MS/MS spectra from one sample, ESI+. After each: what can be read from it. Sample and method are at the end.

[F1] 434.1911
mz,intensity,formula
72.0875,36,
86.1020,30,
112.0444,33,
120.0844,29,C5H14NS+
127.0905,124,
129.1075,35,
146.0315,33,
151.0912,44,C5H15N2OS+
153.0442,44,
159.0641,60,
166.0915,30,C6H16NO2S+
169.1015,400,C13H13+
170.1042,42,
183.1167,47,C14H15+
201.0732,283,C13H13S+
202.0761,31,
215.0889,40,C14H15S+
235.0603,66,
240.1732,71,C12H22N3O2+
257.2002,67,
266.1028,44,
267.1869,27,C10H27N4O2S+
272.1457,86,
289.1735,61,
304.1198,35,
306.1332,59,C12H24N3O2S2+
323.1603,157,C12H27N4O2S2+
347.1585,40,
374.1707,73,C15H28N5O2S2+ loss of C2H4O2
375.1537,37,C15H27N4O3S2+ loss of C2H5NO
392.1807,181,C15H30N5O3S2+ loss of C2H2O
393.1811,44,
406.1990,28,C16H32N5O3S2+ loss of CO
416.1805,109,C17H30N5O3S2+ loss of H2O
417.1686,39,C17H29N4O4S2+ loss of NH3
434.1915,999,C17H32N5O4S2+ precursor
Ion C17H32N5O4S2+, likely [M+H]+ of C17H31N5O4S2; structure open. RT 55 s.

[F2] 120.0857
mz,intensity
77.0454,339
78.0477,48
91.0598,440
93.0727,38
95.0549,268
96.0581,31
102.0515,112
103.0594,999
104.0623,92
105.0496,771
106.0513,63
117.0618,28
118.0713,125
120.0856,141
Ion formula probably C5H14NS+. This spectrum alone may not be enough to confirm it. Much of the strong signal is not assigned to this ion. RT 42 s.

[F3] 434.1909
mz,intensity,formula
72.0860,80,
84.0882,69,
86.1033,65,
110.0772,149,
112.1168,83,
120.0851,209,C5H14NS+
127.0910,156,
129.1070,147,
130.0909,87,
137.0499,332,
147.1183,111,C11H15+
153.0453,52,
159.0621,100,
159.1160,55,
166.0903,107,C6H16NO2S+
169.1015,523,C13H13+
171.0813,55,C12H11O+
183.1177,80,C14H15+
187.1131,61,C13H15O+
201.0724,317,
201.1302,52,
216.1009,51,
217.0842,91,C9H17N2S2+
235.0583,50,
239.1880,58,C12H23N4O+
257.2028,67,
267.1823,53,C13H23N4O2+
272.1454,94,C12H22N3O2S+
289.1711,60,C12H25N4O2S+
306.1328,68,C12H24N3O2S2+
323.1587,171,C12H27N4O2S2+
374.1702,94,C15H28N5O2S2+ loss of C2H4O2
375.1556,68,C15H27N4O3S2+ loss of C2H5NO
392.1800,196,C15H30N5O3S2+ loss of C2H2O
416.1800,125,C17H30N5O3S2+ loss of H2O
434.1902,999,C17H32N5O4S2+ precursor
Ion C17H32N5O4S2+, likely [M+H]+ of C17H31N5O4S2; structure open. A better scan would help confirm this. RT 46 s.

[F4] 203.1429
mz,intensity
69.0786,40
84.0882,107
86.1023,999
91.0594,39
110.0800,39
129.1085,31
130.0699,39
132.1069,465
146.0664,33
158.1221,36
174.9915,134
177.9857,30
Ion C9H19N2O3+, likely [M+H]+ of C9H18N2O3; structure open. Much of the strong signal is not assigned to this ion. RT 61 s.

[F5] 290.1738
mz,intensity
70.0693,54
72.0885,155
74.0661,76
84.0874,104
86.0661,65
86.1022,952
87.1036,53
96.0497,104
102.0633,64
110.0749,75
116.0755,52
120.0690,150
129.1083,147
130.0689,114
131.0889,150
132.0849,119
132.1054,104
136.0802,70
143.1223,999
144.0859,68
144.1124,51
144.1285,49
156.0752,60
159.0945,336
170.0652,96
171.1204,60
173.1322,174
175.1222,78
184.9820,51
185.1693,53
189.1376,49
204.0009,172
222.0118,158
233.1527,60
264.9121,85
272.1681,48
Ion formula probably C12H24N3O5+. A better scan would help confirm this. Much of the strong signal is not assigned to this ion. RT 75 s.

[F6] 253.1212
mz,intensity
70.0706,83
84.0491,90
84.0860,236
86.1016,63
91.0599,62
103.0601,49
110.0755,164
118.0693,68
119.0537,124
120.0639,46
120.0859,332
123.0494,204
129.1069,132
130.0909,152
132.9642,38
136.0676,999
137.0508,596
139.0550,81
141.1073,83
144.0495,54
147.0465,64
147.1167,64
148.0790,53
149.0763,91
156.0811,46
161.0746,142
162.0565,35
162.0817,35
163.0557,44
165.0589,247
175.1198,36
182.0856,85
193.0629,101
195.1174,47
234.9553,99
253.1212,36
Ion formula probably C12H17N2O4+. This spectrum alone may not be enough to confirm it. Much of the strong signal is not assigned to this ion. RT 42 s.

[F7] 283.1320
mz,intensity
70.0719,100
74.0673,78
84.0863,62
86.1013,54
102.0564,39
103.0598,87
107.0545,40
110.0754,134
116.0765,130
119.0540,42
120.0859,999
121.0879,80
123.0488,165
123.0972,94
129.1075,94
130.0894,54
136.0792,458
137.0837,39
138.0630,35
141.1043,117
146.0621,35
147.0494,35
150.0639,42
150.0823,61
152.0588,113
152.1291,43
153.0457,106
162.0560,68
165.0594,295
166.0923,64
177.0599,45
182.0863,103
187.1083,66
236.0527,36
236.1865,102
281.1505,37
The ion is C13H19N2O5+. A better scan would help confirm this. RT 49 s.

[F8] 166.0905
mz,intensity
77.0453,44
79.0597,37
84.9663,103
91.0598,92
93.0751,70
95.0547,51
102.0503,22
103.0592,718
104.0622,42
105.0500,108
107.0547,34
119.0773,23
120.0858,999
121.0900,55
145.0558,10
Mass differences fit CH2O2 to 120.0858. Candidate ion formulas, none certain: C6H16NO2S+, score 0.42. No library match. RT 73 s.

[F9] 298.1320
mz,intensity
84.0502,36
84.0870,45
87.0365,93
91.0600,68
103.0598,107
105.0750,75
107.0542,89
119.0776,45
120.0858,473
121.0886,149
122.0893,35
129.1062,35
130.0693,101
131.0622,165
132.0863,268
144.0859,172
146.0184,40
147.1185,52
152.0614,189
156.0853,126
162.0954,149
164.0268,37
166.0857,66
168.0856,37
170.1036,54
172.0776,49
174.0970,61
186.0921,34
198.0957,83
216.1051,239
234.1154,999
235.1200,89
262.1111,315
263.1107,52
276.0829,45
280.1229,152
Ion formula probably C14H20NO6+. A better scan would help confirm this. RT 65 s.

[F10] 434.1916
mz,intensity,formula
72.0876,37,
112.0441,29,
112.1167,30,
120.0866,30,
127.0913,129,
129.1452,36,
151.0914,42,C5H15N2OS+
159.0647,65,
169.1017,411,C13H13+
170.1051,34,
183.1164,64,C14H15+
201.0737,296,C13H13S+
202.0747,27,
218.0986,33,
235.0594,67,
239.1934,26,
240.1733,66,C12H22N3O2+
252.0876,29,
257.2010,87,
266.1018,43,C9H20N3O2S2+
272.1447,81,C12H22N3O2S+
289.1729,77,
304.1170,34,C12H22N3O2S2+
306.1325,99,C12H24N3O2S2+
323.1602,198,C12H27N4O2S2+
324.1605,36,C16H26N3S2+
347.1575,43,
374.1714,65,C15H28N5O2S2+ loss of C2H4O2
375.1628,24,
392.1806,163,C15H30N5O3S2+ loss of C2H2O
393.1850,35,
394.1815,26,
406.1964,40,C16H32N5O3S2+ loss of CO
416.1808,111,C17H30N5O3S2+ loss of H2O
417.1705,45,
434.1923,999,C17H32N5O4S2+ precursor
Ion C17H32N5O4S2+, likely [M+H]+ of C17H31N5O4S2; structure open. RT 57 s.

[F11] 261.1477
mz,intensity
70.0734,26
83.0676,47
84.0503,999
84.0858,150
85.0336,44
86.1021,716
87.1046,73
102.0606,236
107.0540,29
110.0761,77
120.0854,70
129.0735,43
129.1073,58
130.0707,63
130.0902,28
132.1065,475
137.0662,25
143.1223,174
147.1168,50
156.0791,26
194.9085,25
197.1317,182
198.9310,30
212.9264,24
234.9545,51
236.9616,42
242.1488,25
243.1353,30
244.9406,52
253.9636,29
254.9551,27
Ion formula probably C11H21N2O5+. A better scan would help confirm this. Much of the strong signal is not assigned to this ion. RT 71 s.

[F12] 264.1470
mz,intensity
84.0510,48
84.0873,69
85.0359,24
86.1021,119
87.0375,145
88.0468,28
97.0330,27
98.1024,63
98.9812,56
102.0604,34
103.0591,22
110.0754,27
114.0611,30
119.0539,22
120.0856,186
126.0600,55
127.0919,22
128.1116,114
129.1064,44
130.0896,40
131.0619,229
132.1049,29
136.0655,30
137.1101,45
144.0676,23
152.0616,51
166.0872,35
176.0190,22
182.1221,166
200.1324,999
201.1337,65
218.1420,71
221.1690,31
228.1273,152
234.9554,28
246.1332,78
Ion formula probably C11H22NO6+. A better scan would help confirm this. Much of the strong signal is not assigned to this ion. RT 47 s.

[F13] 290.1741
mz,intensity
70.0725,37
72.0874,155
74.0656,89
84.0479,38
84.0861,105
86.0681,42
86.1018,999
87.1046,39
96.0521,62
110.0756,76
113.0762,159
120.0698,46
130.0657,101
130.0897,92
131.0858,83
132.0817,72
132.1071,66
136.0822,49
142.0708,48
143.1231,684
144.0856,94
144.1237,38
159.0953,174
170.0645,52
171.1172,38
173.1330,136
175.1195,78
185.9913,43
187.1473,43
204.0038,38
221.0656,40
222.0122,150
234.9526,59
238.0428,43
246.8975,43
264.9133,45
The ion is C12H24N3O5+. A better scan would help confirm this. Much of the strong signal is not assigned to this ion. RT 76 s.

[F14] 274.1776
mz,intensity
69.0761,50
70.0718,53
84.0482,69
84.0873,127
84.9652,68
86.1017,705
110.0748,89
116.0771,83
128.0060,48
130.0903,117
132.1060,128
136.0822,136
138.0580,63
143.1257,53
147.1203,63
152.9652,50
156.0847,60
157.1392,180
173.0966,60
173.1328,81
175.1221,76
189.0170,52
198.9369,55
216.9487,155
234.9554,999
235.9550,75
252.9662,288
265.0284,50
Ion formula probably C12H24N3O4+. Another ion of the same compound would help confirm this. Much of the strong signal is not assigned to this ion. RT 69 s.

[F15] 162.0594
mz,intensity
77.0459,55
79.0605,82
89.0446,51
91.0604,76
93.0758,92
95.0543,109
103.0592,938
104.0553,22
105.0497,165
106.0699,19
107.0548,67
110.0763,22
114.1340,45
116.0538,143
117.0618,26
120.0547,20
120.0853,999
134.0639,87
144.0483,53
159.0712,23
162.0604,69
Ion formula probably C6H12NO2S+. A better scan would help confirm this. Much of the strong signal is not assigned to this ion. RT 49 s.

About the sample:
Organism or sample type: Mus musculus
Acquired on: impact
Study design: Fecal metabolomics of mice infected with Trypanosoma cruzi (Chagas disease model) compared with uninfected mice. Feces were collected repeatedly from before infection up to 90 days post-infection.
Material: feces
Latitude and longitude as deposited: 32.84 N, 117.26 W
Infection phase: post
Treatment: Trypanosoma cruzi infection (CL+Luc)
Time: day 17 post-infection
Extract: 50% methanol
Health: Chagas disease (infected)
Method: LC-MS C18 positive ESI, maXis Impact
Tags: Chagas, fecal, Trypanosoma cruzi
